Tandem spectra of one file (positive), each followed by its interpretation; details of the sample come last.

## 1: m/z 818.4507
201.112 100% [C10H17O4+]
401.216 49% [C20H33O8+]
183.102 33% [C10H15O3+]
129.054 25% [C6H9O3+]
111.044 21% [C6H7O2+]
329.159 21% [C16H25O7+]
255.159 21% [C14H23O4+]
383.206 12% [C20H31O7+]
601.321 9% [C30H49O12+]
311.148 9% [C16H23O6+]
529.263 6% [C26H41O11+]
511.252 5% [C26H39O10+]
101.059 5% [C5H9O2+]
What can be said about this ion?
Tentatively O=C1CCCCC(=O)OCCCCOC(=O)CCCCC(=O)OCCCCOC(=O)CCCCC(=O)OCCCCOC(=O)CCCCC(=O)OCCCCO1 (C40H64O16, [M+NH4]+). Estimated probability 0.61. Retention time: 10.7 min.
Candidates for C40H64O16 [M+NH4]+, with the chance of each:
O=C1CCCCC(=O)OCCCCOC(=O)CCCCC(=O)OCCCCOC(=O)CCCCC(=O)OCCCCOC(=O)CCCCC(=O)OCCCCO1 (0.61)
none of these (0.39)

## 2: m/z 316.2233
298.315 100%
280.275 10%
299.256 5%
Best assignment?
Ion formula probably C18H31NNaO2+. Another ion of the same compound would help confirm this. Much of the strong signal is not assigned to this ion. Retention time: 10.8 min.

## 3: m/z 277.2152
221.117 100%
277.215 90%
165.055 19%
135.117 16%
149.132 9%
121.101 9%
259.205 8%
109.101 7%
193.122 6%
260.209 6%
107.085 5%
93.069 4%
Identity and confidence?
Ion formula probably C18H29O2+. Retention time: 10.8 min.

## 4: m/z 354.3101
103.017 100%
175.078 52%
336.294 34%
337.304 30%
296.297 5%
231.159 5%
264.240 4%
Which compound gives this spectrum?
Reads as siloxane background ion. A better scan would help confirm this. Estimated probability 0.93. Retention time: 10.9 min.

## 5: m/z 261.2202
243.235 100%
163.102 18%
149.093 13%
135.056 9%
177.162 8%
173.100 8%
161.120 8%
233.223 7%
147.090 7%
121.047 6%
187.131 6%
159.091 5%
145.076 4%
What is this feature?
Ion formula probably C18H29O+. A better scan would help confirm this. Much of the strong signal is not assigned to this ion. Retention time: 10.9 min.

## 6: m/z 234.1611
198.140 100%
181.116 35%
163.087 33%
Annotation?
Ion formula probably C12H25ClNO+. A better scan would help confirm this. Retention time: 11.0 min.

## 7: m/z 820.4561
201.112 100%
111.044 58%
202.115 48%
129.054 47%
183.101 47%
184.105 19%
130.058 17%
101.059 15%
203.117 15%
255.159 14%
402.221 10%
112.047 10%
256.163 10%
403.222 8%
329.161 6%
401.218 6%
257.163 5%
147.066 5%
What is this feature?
Ion formula probably C40H68NO16+. The selected precursor is its M+2 isotope peak. Estimated probability 0.59. Retention time: 11.0 min.

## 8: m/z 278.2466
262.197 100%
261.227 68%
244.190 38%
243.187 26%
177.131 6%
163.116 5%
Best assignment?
The ion is C18H32NO+. A better scan would help confirm this. Much of the strong signal is not assigned to this ion. Retention time: 11.1 min.

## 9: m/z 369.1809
313.166 100% [C19H23NO3+•]
351.389 16%
270.266 10%
327.277 6%
352.283 5%
Identity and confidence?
Ion formula probably C21H25N2O4+. A better scan would help confirm this. Estimated probability 0.64. Retention time: 11.2 min.

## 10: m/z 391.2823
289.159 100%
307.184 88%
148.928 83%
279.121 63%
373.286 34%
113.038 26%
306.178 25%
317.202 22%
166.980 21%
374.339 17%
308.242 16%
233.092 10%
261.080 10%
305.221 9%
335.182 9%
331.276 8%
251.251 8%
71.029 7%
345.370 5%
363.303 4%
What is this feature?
Ion formula probably C24H39O4+. Much of the strong signal is not assigned to this ion. Retention time: 11.2 min.

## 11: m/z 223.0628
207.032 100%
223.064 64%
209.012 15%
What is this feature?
Reads as siloxane background ion. Estimated probability 0.95. Retention time: 11.2 min.

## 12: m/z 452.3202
163.133 100% [C8H19O3+ from *OCCOCCOCCCC]
145.122 69% [C8H17O2+ from *CCOCCOCCCC]
155.070 57% [C8H11O3+]
317.195 49%
217.107 36% [C10H17O5+]
255.159 31%
157.086 17% [C8H13O3+]
173.080 14% [C8H13O4+]
261.134 13%
107.070 11% [C4H11O3+]
111.044 6% [C6H7O2+]
Identity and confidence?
[M+NH4]+ of C22H42O8, probably Bis[2-(2-butoxyethoxy)ethyl] hexandioate, CCCCOCCOCCOC(=O)CCCCC(=O)OCCOCCOCCCC. Estimated probability 0.72. Retention time: 11.3 min.
Candidates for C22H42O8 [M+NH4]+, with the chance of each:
Bis[2-(2-butoxyethoxy)ethyl] hexandioate, CCCCOCCOCCOC(=O)CCCCC(=O)OCCOCCOCCCC (0.72)
bis[2-[2-(2-methylpropoxy)ethoxy]ethyl] hexanedioate, CC(C)COCCOCCOC(=O)CCCCC(=O)OCCOCCOCC(C)C (0.07)
bis[2-(2-butoxyethoxy)ethyl] 3-methylpentanedioate, CCCCOCCOCCOC(=O)CC(C)CC(=O)OCCOCCOCCCC (0.03)
none of these (0.18)

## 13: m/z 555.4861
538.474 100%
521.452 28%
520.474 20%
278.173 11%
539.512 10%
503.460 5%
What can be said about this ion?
Ion C36H63N2O2+, likely [M+H]+ of C36H62N2O2; structure open. Much of the strong signal is not assigned to this ion. Retention time: 11.4 min.

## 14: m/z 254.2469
254.248 100% [C16H32NO+ precursor]
219.211 25% [C16H27+]
237.221 24% [C16H29O+]
135.117 5% [C10H15+]
97.101 5% [C7H13+]
149.132 5%
114.091 5% [C6H12NO+]
128.107 5% [C7H14NO+]
163.148 4%
142.122 3% [C8H16NO+]
121.101 3% [C9H13+]
123.117 3% [C9H15+]
156.138 3% [C9H18NO+]
95.085 3% [C7H11+]
100.075 3% [C5H10NO+]
109.101 3% [C8H13+]
170.154 3% [C10H20NO+]
111.117 2% [C8H15+]
139.112 2% [C9H15O+]
125.096 2% [C8H13O+]
137.132 2% [C10H17+]
111.080 2% [C7H11O+]
198.185 2% [C12H24NO+]
184.169 2% [C11H22NO+]
153.128 1% [C10H17O+]
97.065 1% [C6H9O+]
167.143 1% [C11H19O+]
177.164 1% [C13H21+]
125.132 1% [C9H17+]
181.159 1% [C12H21O+]
What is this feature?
Tentatively the lipid FA 16:1 amide (C16H31NO, [M+H]+). Estimated probability 0.59. Retention time: 11.4 min.

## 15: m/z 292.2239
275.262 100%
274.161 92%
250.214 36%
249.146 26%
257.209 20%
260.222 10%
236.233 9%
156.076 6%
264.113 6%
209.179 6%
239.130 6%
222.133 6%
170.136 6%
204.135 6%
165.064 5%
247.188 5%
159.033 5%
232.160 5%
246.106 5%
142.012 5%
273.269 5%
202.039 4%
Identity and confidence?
Ion formula probably C16H31NNaO2+. Another ion of the same compound would help confirm this. Much of the strong signal is not assigned to this ion. Retention time: 11.5 min.

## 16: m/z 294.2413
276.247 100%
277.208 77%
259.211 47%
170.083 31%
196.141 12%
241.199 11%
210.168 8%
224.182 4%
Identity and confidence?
The ion is C18H32NO2+. A better scan would help confirm this. Much of the strong signal is not assigned to this ion. Retention time: 11.5 min.

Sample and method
Organism or sample type: Homo sapiens
Mass spectrometer: LTQ Orbitrap Velos
Material: Calu-3 2B4 cells
Method: lipidomics, positive mode
Treatment: MERS-CoV delta35 mutant infection
Time: 3 hours
Title: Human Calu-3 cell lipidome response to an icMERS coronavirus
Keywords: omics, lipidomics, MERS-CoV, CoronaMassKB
